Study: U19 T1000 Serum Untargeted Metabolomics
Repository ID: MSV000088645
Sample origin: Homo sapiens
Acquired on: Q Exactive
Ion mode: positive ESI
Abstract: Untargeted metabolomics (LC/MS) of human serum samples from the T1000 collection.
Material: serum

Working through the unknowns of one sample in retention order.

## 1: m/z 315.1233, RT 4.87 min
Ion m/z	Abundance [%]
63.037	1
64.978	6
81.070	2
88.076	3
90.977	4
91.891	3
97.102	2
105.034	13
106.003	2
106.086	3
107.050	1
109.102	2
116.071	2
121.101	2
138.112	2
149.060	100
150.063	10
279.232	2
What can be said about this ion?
Tentatively Diethylene glycol dibenzoate, O=C(OCCOCCOC(=O)c1ccccc1)c1ccccc1 (C18H18O5, [M+H]+).
Ranked candidates for C18H18O5 [M+H]+: Diethylene glycol dibenzoate, O=C(OCCOCCOC(=O)c1ccccc1)c1ccccc1: 67% | other: 33%
Peak formulas, by exact mass: 149.060 C9H9O2+ | 105.034 C7H5O+

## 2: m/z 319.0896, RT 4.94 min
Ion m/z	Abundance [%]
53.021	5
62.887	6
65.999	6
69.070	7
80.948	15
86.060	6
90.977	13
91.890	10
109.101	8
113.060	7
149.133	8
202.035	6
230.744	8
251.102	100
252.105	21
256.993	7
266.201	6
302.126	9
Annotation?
Small ions: 113.060 C6H9O2+, 109.101 C8H13+, 86.060 C4H8NO+, 69.070 C5H9+.

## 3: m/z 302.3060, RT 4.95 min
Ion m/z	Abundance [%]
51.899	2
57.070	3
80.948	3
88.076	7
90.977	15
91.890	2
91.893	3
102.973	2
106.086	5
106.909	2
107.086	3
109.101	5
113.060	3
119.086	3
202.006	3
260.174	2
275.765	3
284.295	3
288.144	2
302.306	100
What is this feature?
Composition C18H40NO2+; not identified further.
